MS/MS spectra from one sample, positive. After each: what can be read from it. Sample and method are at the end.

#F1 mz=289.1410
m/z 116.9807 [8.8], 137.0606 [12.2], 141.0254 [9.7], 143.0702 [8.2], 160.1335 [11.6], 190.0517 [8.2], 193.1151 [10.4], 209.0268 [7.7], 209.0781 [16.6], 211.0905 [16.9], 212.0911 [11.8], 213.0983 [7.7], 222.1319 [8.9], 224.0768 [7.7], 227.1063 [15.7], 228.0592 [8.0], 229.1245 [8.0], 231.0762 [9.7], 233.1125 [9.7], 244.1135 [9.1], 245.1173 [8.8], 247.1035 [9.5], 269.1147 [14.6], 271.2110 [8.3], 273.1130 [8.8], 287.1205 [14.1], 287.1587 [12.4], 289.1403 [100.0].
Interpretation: Ion formula probably C15H22NaO4+. RT 195 s.

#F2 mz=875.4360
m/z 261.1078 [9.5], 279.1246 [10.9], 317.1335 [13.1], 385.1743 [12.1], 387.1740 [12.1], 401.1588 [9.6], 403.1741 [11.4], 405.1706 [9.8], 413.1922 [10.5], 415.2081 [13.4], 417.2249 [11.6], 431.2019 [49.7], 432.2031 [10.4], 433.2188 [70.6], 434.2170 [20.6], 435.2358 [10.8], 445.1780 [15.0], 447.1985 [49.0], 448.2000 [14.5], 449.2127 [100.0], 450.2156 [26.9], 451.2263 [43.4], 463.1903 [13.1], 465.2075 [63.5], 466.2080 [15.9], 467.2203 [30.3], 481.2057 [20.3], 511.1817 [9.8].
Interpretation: Ion formula probably C44H68NaO16+. Confidence 0.51. RT 197 s.

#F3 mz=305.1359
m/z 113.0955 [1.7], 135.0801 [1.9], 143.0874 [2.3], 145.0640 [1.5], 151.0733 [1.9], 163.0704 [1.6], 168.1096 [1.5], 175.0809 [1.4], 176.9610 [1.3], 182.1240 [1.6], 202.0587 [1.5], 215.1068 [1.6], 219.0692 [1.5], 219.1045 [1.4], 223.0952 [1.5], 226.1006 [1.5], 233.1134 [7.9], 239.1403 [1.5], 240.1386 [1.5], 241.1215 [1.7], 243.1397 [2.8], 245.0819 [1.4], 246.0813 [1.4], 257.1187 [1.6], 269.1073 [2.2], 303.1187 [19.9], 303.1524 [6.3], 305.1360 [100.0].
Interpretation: Ion formula probably C15H22NaO5+. RT 198 s.

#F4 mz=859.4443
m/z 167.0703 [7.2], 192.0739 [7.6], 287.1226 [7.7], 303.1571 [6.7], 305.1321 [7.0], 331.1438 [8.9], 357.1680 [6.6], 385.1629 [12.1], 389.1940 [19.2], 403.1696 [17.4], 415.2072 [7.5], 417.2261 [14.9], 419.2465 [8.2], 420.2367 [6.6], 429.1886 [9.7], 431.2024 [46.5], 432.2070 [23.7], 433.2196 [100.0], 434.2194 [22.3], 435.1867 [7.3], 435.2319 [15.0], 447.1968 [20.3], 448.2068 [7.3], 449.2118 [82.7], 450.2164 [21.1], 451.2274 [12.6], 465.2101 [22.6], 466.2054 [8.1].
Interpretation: Ion formula probably C44H68NaO15+. Confidence 0.58. RT 204 s.

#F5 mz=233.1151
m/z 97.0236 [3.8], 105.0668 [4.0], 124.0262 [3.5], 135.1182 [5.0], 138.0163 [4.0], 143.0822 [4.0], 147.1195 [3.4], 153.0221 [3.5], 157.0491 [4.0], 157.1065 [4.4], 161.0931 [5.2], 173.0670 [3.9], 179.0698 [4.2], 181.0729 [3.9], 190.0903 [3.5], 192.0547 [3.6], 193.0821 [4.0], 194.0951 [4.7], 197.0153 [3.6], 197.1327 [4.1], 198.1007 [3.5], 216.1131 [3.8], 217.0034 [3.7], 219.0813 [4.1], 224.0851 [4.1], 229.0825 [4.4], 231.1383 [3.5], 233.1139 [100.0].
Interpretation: Ion formula probably C12H18NaO3+. Another ion of the same compound would help confirm this. RT 208 s.

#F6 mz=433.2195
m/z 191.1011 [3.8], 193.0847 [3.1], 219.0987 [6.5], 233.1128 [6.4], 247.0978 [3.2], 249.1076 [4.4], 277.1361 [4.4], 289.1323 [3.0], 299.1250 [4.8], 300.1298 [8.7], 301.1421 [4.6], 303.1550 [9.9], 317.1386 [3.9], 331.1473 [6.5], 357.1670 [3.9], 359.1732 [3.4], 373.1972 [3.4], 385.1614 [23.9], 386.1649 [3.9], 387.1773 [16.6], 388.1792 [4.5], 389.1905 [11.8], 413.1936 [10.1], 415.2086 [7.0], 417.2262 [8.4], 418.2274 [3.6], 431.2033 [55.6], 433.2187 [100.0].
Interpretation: Likely formula C22H34O7 ([M+Na]+, ion C22H34NaO7+). Confidence 0.72. RT 224 s.

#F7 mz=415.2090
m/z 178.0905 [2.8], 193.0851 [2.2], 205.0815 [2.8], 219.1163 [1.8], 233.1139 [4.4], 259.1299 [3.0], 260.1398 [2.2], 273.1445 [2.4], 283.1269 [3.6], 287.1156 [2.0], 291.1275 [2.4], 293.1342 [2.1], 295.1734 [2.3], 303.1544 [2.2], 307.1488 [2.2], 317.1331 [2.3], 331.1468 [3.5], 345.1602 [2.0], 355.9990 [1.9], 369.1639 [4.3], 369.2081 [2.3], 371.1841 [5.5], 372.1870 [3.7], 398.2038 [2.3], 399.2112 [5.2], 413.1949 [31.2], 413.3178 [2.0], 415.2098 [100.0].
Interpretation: Ion formula probably C22H32NaO6+. RT 278 s.

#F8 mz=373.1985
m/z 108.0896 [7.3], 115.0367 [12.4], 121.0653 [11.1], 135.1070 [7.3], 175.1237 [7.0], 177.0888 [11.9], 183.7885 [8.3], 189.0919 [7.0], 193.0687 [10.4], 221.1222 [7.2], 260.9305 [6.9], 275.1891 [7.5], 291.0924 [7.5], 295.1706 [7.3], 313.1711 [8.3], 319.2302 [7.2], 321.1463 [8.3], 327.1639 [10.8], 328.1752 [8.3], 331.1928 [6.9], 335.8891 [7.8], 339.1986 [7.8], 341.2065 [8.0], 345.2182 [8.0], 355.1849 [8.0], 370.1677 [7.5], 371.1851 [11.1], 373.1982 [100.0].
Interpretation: Ion formula probably C20H30NaO5+. RT 305 s.

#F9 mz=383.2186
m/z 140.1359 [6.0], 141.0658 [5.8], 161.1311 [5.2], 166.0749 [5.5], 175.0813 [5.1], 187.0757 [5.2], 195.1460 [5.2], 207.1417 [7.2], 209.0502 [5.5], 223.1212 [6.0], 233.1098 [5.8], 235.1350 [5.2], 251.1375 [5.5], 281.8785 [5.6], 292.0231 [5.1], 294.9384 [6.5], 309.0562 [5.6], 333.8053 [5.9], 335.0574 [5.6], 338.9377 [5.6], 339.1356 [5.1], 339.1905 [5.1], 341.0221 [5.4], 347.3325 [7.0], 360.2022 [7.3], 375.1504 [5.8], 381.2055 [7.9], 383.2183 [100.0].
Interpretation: Ion formula probably C22H32NaO4+. Another ion of the same compound would help confirm this. RT 330 s.

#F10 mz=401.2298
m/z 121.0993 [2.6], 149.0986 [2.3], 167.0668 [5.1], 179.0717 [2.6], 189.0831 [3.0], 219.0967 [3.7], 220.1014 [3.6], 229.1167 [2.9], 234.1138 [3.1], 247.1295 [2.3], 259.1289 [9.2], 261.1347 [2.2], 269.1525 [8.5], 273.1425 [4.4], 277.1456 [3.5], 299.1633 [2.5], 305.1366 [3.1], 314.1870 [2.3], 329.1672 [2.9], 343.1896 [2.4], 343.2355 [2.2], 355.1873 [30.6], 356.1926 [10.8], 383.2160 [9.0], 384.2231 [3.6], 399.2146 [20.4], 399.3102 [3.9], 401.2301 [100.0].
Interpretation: Ion formula probably C22H34NaO5+. Confidence 0.60. RT 334 s.

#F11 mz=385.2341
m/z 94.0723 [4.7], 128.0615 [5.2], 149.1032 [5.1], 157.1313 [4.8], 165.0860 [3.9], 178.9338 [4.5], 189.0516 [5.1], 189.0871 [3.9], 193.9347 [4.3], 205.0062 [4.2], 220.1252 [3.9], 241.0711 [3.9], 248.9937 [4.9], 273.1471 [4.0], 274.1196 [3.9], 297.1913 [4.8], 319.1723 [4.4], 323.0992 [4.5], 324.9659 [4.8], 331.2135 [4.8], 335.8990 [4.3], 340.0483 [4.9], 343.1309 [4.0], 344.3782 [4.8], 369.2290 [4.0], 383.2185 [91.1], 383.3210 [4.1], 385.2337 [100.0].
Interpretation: Ion formula probably C24H33O4+. This scan alone may not settle the call. RT 375 s.

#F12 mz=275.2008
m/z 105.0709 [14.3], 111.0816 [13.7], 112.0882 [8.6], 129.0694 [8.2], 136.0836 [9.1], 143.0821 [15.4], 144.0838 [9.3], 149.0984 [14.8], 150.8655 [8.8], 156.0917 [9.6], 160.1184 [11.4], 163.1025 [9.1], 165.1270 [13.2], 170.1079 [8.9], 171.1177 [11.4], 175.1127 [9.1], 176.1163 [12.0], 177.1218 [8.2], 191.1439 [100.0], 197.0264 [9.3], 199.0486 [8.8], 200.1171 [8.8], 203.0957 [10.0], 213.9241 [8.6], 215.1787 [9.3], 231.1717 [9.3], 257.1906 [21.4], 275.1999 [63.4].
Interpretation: Ion formula probably C18H27O2+. Confidence 0.90. RT 377 s.
Candidates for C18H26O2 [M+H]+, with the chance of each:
  Nandrolone, CC12CCC3C4CCC(=O)C=C4CCC3C1CCC2O: 0.18
  CC12CCC3C4CCC(=O)C=C4CCC3C1CCCO2: 0.05
  something else: 0.77

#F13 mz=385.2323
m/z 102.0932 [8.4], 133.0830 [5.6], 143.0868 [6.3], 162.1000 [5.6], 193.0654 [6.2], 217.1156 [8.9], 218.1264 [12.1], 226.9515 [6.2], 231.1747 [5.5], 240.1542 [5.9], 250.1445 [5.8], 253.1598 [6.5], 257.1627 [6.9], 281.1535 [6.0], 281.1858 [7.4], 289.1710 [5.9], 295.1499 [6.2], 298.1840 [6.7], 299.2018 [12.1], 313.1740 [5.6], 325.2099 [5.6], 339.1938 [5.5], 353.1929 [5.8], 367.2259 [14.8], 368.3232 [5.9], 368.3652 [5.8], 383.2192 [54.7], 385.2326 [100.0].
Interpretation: Ion formula probably C22H34NaO4+. This scan alone may not settle the call. RT 450 s.

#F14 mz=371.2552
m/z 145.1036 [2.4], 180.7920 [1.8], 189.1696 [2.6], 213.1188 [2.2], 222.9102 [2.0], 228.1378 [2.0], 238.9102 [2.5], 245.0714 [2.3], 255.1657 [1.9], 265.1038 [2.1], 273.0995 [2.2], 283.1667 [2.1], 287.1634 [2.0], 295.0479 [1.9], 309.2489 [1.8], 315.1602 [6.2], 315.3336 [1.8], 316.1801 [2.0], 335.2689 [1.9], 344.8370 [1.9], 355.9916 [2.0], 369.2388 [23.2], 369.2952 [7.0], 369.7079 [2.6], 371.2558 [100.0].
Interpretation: Ion formula probably C22H36NaO3+. Another ion of the same compound would help confirm this. RT 517 s.

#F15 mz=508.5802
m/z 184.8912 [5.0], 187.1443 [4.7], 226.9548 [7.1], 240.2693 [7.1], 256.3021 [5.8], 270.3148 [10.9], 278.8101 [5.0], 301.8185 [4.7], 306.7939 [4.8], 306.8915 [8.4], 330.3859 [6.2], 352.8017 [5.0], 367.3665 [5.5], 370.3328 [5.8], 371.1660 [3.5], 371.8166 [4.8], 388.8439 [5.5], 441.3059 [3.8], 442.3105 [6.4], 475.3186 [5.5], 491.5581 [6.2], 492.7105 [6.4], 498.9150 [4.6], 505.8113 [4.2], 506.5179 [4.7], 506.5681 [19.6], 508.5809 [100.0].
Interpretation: Ion formula probably C35H74N+. RT 660 s.

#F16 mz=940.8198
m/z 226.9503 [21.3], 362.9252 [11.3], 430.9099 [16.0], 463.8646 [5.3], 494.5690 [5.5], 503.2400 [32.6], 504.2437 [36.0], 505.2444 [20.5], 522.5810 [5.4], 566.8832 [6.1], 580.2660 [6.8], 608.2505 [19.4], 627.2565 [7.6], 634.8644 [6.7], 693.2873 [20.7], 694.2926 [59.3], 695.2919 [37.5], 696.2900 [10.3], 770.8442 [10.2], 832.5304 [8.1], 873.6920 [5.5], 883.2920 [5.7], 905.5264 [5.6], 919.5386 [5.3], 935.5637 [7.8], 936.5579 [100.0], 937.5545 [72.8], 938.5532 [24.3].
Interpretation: Ion formula probably C60H108NO6+. What was isolated is the M+2 isotope of that ion. RT 731 s.

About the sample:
Species: Cyanobacteria
MS platform: maXis
Preparation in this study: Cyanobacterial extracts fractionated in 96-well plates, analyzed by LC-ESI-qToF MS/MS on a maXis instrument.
Method: LC-ESI-qToF MS/MS, maXis
Dataset: Cyanobacteria
